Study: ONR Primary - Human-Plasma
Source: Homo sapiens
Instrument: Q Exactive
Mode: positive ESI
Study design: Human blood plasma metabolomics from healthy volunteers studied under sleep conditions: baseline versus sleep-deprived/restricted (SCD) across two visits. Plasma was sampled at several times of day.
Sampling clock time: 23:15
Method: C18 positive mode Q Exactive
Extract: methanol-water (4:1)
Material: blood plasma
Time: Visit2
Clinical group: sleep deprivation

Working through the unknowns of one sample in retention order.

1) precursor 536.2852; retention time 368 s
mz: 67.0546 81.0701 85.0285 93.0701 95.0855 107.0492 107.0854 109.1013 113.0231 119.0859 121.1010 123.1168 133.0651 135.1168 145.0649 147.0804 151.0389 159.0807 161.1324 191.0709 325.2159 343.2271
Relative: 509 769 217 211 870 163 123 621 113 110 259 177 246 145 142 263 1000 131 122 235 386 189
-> Likely formula C28H38O9 ([M+NH4]+, ion C28H42NO9+). (p = 0.84)

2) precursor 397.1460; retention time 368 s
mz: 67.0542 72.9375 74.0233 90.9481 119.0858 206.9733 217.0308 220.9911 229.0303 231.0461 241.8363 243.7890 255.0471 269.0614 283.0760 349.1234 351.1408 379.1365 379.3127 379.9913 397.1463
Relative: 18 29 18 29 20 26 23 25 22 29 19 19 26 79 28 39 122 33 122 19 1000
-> Mass differences fit H2O to 379.1365, CH2O2 to 351.1408. Fragments with one fitting formula: 119.0858 C9H11+, 74.0233 C2H4NO2+, 67.0542 C5H7+.

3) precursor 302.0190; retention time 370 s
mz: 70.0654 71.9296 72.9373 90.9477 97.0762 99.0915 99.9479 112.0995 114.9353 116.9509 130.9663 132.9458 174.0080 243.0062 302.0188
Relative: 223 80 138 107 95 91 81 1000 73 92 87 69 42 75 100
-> Fragments with one fitting formula: 99.0915 C5H11N2+, 97.0762 C5H9N2+, 70.0654 C4H8N+. Possible markers: 70.0654 (proline immonium).
